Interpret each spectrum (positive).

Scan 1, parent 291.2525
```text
	55.0548; 4 C4H7+
	57.0703; 31 C4H9+
	69.0703; 11 C5H9+
	71.0857; 35 C5H11+
	81.0701; 12 C6H9+
	83.0857; 6 C6H11+
	85.1013; 27 C6H13+
	89.0598; 100
	91.0539; 3
	93.0702; 6 C7H9+
	95.0857; 21 C7H11+
	98.9702; 3
	107.0854; 6 C8H11+
	109.1014; 12 C8H13+
	119.0857; 6 C9H11+
	121.1013; 11 C9H13+
	133.0858; 15
	135.1167; 6 C10H15+
	139.1129; 3
	151.0963; 22 C6H15O4+
	159.1176; 3
	203.0890; 3
	249.1845; 4
```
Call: [M+H]+ of C16H34O4; a weak lead is 2-[2-(2-decoxyethoxy)ethoxy]ethanol, CCCCCCCCCCOCCOCCOCCO or something close to it. Class: Organooxygen compounds. RT = 4.4 min.
Candidates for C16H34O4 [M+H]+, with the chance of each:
- 2-[2-(2-decoxyethoxy)ethoxy]ethanol, CCCCCCCCCCOCCOCCOCCO: 66%
- 2-[2-(2-decan-2-yloxyethoxy)ethoxy]ethanol, CCCCCCCCC(C)OCCOCCOCCO: 7%
- none of these: 27%

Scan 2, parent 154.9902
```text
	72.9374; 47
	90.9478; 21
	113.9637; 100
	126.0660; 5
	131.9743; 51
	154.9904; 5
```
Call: Reads as inorganic or metal-containing ion. RT = 4.3 min

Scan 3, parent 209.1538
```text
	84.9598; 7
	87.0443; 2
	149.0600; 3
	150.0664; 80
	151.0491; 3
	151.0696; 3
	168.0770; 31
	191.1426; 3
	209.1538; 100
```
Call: Ion formula C13H21O2+; adduct and structure open. A better scan would help confirm this. RT = 4.4 min

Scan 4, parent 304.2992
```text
	58.0656; 18 C3H8N+
	91.0543; 55 C7H7+
	95.0855; 2
	212.2374; 26 C14H30N+
	304.2993; 100 C21H38N+ precursor
```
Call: [M]+ of C21H38N; a weak lead is Benzododecinium, CCCCCCCCCCCC[N+](C)(C)Cc1ccccc1 or something close to it. Class: Benzene and substituted derivatives. RT = 4.3 min.
Candidates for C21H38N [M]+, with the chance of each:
- Benzododecinium, CCCCCCCCCCCC[N+](C)(C)Cc1ccccc1: 70%
- none of these: 30%

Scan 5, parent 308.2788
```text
	57.0704; 22 C4H9+
	67.0546; 4
	69.0703; 7 C5H9+
	71.0859; 21 C5H11+
	81.0701; 4
	83.0856; 3
	85.1013; 21 C6H13+
	89.0598; 100
	95.0854; 12 C7H11+
	107.0704; 3
	109.0651; 3
	109.1014; 11 C8H13+
	121.1014; 7 C9H13+
	133.0858; 26
	133.1013; 3
	151.0762; 7
	151.0966; 61 C6H15O4+
	291.2552; 19
```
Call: [M+NH4]+ of C16H34O4; a weak lead is 2-[2-(2-decoxyethoxy)ethoxy]ethanol, CCCCCCCCCCOCCOCCOCCO or something close to it. Class: Organooxygen compounds. RT = 4.4 min.
Candidates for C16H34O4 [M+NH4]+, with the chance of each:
- 2-[2-(2-decoxyethoxy)ethoxy]ethanol, CCCCCCCCCCOCCOCCOCCO: 53%
- 2-[2-[2-(8-methylnonoxy)ethoxy]ethoxy]ethanol, CC(C)CCCCCCCOCCOCCOCCO: 11%
- none of these: 36%

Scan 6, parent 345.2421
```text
	55.0549; 7 C4H7+
	67.0547; 7 C5H7+
	69.0701; 8 C5H9+
	71.0858; 5 C5H11+
	81.0701; 31 C6H9+
	83.0858; 9 C6H11+
	89.0598; 22
	91.0541; 8 C7H7+
	93.0699; 8 C7H9+
	95.0856; 27 C7H11+
	97.1013; 8 C7H13+
	99.0804; 8 C6H11O+
	105.0699; 9 C8H9+
	107.0855; 22 C8H11+
	109.1011; 33 C8H13+
	119.0862; 6 C9H11+
	121.1012; 23 C9H13+
	123.1166; 9 C9H15+
	133.0858; 8
	133.1013; 18 C10H13+
	135.0808; 5 C9H11O+
	135.1172; 6 C10H15+
	145.1012; 10 C11H13+
	147.0814; 6 C10H11O+
	149.1320; 5 C11H17+
	161.1326; 9 C12H17+
	163.1129; 7
	163.1487; 5 C12H19+
	171.1171; 6 C13H15+
	203.1269; 7
	243.2132; 5
	261.2212; 5 C18H29O+
	279.2318; 21 C18H31O2+
	282.2780; 6
	297.2401; 7
	345.2409; 100 C20H34NaO3+ precursor
```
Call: Tentative composition C20H34NaO3+. RT = 4.3 min

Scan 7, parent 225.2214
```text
	55.0548; 9 C4H7+
	57.0704; 14 C4H9+
	67.0547; 6 C5H7+
	69.0702; 24 C5H9+
	71.0494; 67 C4H7O+
	71.0860; 7 C5H11+
	76.0653; 5
	81.0701; 31 C6H9+
	83.0857; 14 C6H11+
	85.0289; 5
	85.0650; 9 C5H9O+
	95.0857; 27 C7H11+
	97.1012; 22 C7H13+
	99.0807; 8 C6H11O+
	103.0543; 7
	109.0644; 6
	109.1012; 29 C8H13+
	113.9639; 9
	117.9797; 13
	123.1172; 11 C9H15+
	125.0713; 10
	137.1329; 8 C10H17+
	142.9981; 34
	155.0855; 8
	156.9759; 23
	157.9833; 7
	161.9692; 24
	176.8332; 6
	177.9564; 6
	178.9583; 10
	183.1178; 6
	183.1372; 6
	184.0246; 100
	201.9741; 10
	207.2101; 8 C15H27+
	225.2210; 10 C15H29O+ precursor
```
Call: Ion formula C15H29O+; adduct and structure open. RT = 4.4 min

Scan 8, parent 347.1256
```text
	69.0700; 32 C5H9+
	81.0703; 70 C6H9+
	83.0857; 16 C6H11+
	93.0699; 29 C7H9+
	95.0492; 22 C6H7O+
	95.0858; 100 C7H11+
	97.1009; 15 C7H13+
	107.0854; 63 C8H11+
	109.0654; 17 C7H9O+
	109.1013; 100 C8H13+
	111.0807; 16 C7H11O+
	119.0856; 66 C9H11+
	121.0646; 18 C8H9O+
	121.1012; 35 C9H13+
	123.0801; 21 C8H11O+
	123.1167; 33 C9H15+
	131.0859; 26 C10H11+
	133.1016; 28 C10H13+
	135.0801; 19 C9H11O+
	135.1169; 36 C10H15+
	137.0963; 24 C9H13O+
	139.0754; 16 C8H11O2+
	143.0844; 19
	145.1006; 25 C11H13+
	147.1171; 69 C11H15+
	151.1118; 22 C10H15O+
	161.1323; 22 C12H17+
	173.1330; 22 C13H17+
	175.1496; 19
	201.1634; 32
	203.1799; 21
	219.1754; 19
	251.2019; 22
	287.1647; 17
	329.2479; 64
	347.1273; 29 C20H20NaO4+ precursor
```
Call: Likely formula C20H20O4 ([M+Na]+, ion C20H20NaO4+). Another ion of the same compound would help confirm this. RT = 4.4 min

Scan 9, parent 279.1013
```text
	57.0706; 8
	67.0548; 14 C5H7+
	69.0704; 7
	80.9483; 3
	81.0702; 20 C6H9+
	93.0702; 4 C7H9+
	95.0857; 23
	107.0859; 5
	109.1019; 14
	119.0858; 3
	121.1017; 9
	123.0809; 3
	123.1174; 11
	133.0654; 3
	135.1174; 12
	137.1334; 3
	149.0234; 16 C8H5O3+
	167.0859; 51 C13H11+
	179.0862; 5 C14H11+
	195.0806; 53 C14H11O+
	219.0573; 3
	223.0756; 100 C15H11O2+
	233.0598; 21 C16H9O2+
	243.2126; 4
	251.0700; 70 C16H11O3+
	252.0741; 3
	261.2226; 3
```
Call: Likely formula C18H14O3 ([M+H]+, ion C18H15O3+). RT = 4.4 min.
Candidates, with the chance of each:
- 2-ethoxy-3-phenylnaphthalene-1,4-dione, CCOC1=C(c2ccccc2)C(=O)c2ccccc2C1=O as [M+H]+: 49%
- 2-ethoxy-6-phenylnaphthalene-1,4-dione, CCOC1=CC(=O)c2cc(-c3ccccc3)ccc2C1=O as [M+H]+: 7%
- ethyl 2-[3-(2-hydroxyphenyl)prop-2-enoyl]benzoate, CCOC(=O)c1ccccc1C(=O)C=Cc1ccccc1O as [M+H-H2O]+: 4%
- CCOC1=C(c2ccccc2)C(=O)C(=O)c2ccccc21 as [M+H]+ (in silico): 3%
- none of these: 37%

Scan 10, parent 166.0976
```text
	57.0340; 9 C3H5O+
	61.0288; 6
	69.0338; 29 C4H5O+
	83.0494; 9 C5H7O+
	83.0606; 10 C4H7N2+
	84.0443; 4
	84.9598; 63
	85.0286; 13
	87.0441; 3
	95.0488; 3
	99.0441; 7
	102.9704; 16
	107.0606; 6 C6H7N2+
	111.0441; 5
	120.9806; 6
	124.0870; 100 C6H10N3+
	125.0721; 9
	125.0821; 11
	129.0547; 4
	142.9670; 8
	143.9967; 3
	147.0653; 5
	148.0871; 14 C8H10N3+
	166.0975; 38 C8H12N3O+ precursor
```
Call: Likely formula C8H11N3O ([M+H]+, ion C8H12N3O+). RT = 4.3 min

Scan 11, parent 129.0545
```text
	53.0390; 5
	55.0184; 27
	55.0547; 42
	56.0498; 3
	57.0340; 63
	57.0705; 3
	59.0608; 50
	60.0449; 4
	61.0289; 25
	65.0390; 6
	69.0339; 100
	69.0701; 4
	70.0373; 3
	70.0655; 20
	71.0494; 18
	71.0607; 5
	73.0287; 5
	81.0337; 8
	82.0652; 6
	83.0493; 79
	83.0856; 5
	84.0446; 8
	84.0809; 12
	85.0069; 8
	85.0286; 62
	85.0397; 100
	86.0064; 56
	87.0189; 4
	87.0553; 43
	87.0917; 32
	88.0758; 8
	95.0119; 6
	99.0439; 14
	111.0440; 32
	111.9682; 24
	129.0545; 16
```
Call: Precursor loses H2O to 111.0440, CH2O2 to 83.0493, C2H4O2 to 69.0339, C2H2O3 to 55.0547. Fragments with one fitting formula: 111.0440 C6H7O2+, 99.0439 C5H7O2+, 87.0553 C3H7N2O+, 85.0397 C3H5N2O+, 85.0286 C4H5O2+, 84.0446 C4H6NO+, 83.0493 C5H7O+, 81.0337 C5H5O+, 73.0287 C3H5O2+, 71.0494 C4H7O+, 69.0339 C4H5O+, 65.0390 C5H5+, 61.0289 C2H5O2+, 59.0608 C2H7N2+, 57.0340 C3H5O+, 55.0547 C4H7+, 55.0184 C3H3O+. RT = 4.3 min

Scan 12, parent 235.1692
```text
	57.0704; 19 C4H9+ from *C(C)(C)C
	123.0442; 1 C7H7O2+
	179.1067; 25 C11H15O2+ from *c1cc(C=O)cc(C(C)(C)C)c1O
	180.1096; 1
	235.1693; 100 C15H23O2+ precursor
```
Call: [M+H]+ of C15H22O2, probably 3,5-Ditert-butyl-4-hydroxybenzaldehyde, CC(C)(C)c1cc(C=O)cc(C(C)(C)C)c1O. RT = 4.4 min.
Candidates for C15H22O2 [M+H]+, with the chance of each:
- 3,5-Ditert-butyl-4-hydroxybenzaldehyde, CC(C)(C)c1cc(C=O)cc(C(C)(C)C)c1O: 88%
- 3,5-Di-tert-butylsalicylaldehyde, CC(C)(C)c1cc(C=O)c(O)c(C(C)(C)C)c1: 6%
- none of these: 6%

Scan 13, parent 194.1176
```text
	58.0656; 19 C3H8N+
	89.0598; 3
	95.0493; 2
	107.0490; 2
	109.0649; 2
	135.0441; 53 C8H7O2+
	135.1174; 2
	136.0478; 2
	175.1484; 2
	194.1176; 100 C11H16NO2+ precursor
```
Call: Likely formula C11H16NO2 ([M]+, ion C11H16NO2+). RT = 4.3 min.
Candidates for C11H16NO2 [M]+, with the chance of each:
- (4-carboxyphenyl)methyl-trimethylazanium, C[N+](C)(C)Cc1ccc(C(=O)O)cc1: 57%
- (3-carboxyphenyl)methyl-trimethylazanium, C[N+](C)(C)Cc1cccc(C(=O)O)c1: 6%
- none of these: 37%

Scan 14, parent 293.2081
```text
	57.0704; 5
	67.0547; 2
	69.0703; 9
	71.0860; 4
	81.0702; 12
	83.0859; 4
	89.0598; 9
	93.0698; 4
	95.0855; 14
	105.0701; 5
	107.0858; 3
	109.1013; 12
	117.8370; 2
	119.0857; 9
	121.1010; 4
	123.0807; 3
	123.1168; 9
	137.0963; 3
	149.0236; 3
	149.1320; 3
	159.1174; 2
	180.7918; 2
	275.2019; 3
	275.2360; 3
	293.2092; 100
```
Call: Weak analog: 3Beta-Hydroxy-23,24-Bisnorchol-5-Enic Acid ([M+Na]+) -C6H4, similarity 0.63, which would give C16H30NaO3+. Fragments with one fitting formula: 123.1168 C9H15+, 109.1013 C8H13+, 95.0855 C7H11+, 93.0698 C7H9+, 89.0598 C4H9O2+, 83.0859 C6H11+, 81.0702 C6H9+, 71.0860 C5H11+, 69.0703 C5H9+, 67.0547 C5H7+, 57.0704 C4H9+. RT = 4.4 min

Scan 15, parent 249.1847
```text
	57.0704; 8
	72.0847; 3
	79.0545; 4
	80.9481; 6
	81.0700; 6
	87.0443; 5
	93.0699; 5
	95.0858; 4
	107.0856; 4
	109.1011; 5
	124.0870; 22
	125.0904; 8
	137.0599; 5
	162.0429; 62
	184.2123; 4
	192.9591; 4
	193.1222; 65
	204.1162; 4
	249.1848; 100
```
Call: Ion formula C16H25O2+; adduct and structure open. A better scan would help confirm this. RT = 4.4 min

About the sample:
Source given for the study: environmental samples
MS platform: Q Exactive
Preparation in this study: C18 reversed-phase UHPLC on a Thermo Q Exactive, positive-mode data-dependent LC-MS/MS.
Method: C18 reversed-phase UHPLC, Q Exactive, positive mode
Title: EMP 500 Metabolomics
